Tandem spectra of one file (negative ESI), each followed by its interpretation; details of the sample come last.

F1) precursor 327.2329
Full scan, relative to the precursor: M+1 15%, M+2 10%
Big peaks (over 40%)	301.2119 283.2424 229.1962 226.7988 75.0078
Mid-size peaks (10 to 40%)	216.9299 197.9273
Best ion formula, uncertain: C22H31O2-. May be an in-source fragment. tR 1136 s. Collision energy 25.

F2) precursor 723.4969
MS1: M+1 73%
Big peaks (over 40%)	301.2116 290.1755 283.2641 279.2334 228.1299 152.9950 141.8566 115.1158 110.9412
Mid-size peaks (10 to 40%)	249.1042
Best ion formula, uncertain: C41H72O8P-. tR 1150 s. Collision energy 25.

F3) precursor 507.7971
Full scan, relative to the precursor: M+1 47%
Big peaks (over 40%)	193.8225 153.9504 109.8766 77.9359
Likely inorganic or metal-containing ion. (p = 0.65). tR 1157 s. Collision energy 25.

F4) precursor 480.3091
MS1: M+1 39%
Big peaks (over 40%)	480.3086 [C23H47NO7P- precursor] 283.2636 [C18H35O2- (loss of C5H12NO5P)] 255.2329 [C16H31O2-]
Mid-size peaks (10 to 40%)	473.3719
A weak lead: LPE 18:0, C23H48NO7P, [M-H]-. (p = 0.58). tR 1171 s. Collision energy 25.

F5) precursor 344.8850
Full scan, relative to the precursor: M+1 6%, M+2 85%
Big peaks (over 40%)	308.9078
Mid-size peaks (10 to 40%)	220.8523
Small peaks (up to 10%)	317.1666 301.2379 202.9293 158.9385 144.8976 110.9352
Likely inorganic or metal-containing ion. (p = 0.80). tR 1196 s. Collision energy 25.

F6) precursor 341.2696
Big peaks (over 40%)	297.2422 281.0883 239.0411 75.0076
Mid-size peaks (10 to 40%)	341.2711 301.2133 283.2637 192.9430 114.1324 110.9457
Best ion formula, uncertain: C20H37O4-. This ion alone may not settle the call. The spectrum may be mixed. tR 1200 s. Collision energy 25.

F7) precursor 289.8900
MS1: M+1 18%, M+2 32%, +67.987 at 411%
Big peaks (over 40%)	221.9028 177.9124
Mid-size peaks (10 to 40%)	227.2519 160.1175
Likely inorganic or metal-containing ion. (p = 0.65). tR 1214 s. Collision energy 25.

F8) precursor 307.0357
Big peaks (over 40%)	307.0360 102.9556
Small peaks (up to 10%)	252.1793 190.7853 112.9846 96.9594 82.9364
Likely inorganic or metal-containing ion. (p = 0.65) The spectrum may be mixed. tR 1216 s. Collision energy 25.

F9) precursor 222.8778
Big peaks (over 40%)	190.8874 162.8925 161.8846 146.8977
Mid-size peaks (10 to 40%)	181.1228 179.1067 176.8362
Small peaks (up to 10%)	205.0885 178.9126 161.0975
Likely inorganic or metal-containing ion. (p = 0.80) The spectrum may be mixed. tR 1217 s. Collision energy 25.

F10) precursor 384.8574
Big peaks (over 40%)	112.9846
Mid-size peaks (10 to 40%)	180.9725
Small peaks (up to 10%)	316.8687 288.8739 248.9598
Likely inorganic or metal-containing ion. (p = 0.65) The spectrum may be mixed. tR 1243 s. Collision energy 25.

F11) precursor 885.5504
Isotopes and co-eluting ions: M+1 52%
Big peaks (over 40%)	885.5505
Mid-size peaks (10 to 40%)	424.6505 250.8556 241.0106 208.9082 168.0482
Best ion formula, uncertain: C47H82O13P-. tR 1251 s. Collision energy 25.

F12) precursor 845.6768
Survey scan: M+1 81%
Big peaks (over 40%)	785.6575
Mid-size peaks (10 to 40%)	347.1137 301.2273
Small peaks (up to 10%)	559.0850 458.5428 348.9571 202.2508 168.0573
Best ion formula, uncertain: C47H94N2O8P-. A better scan would help confirm this. tR 1256 s. Collision energy 25.

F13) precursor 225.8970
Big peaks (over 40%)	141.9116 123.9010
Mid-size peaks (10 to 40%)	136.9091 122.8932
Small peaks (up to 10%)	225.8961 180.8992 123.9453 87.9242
Likely inorganic or metal-containing ion. (p = 0.80). tR 1256 s. Collision energy 25.

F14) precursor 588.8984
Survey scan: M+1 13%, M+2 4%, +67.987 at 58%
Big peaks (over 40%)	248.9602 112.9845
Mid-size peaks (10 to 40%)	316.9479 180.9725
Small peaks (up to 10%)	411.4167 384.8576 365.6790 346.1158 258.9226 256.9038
Likely inorganic or metal-containing ion. (p = 0.80). tR 1262 s. Collision energy 25.

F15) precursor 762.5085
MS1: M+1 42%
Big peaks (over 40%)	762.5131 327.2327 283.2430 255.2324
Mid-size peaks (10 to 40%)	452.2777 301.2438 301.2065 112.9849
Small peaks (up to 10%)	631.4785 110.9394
Formula: undetermined. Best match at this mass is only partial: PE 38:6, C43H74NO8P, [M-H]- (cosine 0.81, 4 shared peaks). tR 1263 s. Collision energy 25.

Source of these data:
Acquired on: Thermo Q Exactive Plus Orbitrap
Method: negative mode, reversed phase C18
Run type: pooled QC
This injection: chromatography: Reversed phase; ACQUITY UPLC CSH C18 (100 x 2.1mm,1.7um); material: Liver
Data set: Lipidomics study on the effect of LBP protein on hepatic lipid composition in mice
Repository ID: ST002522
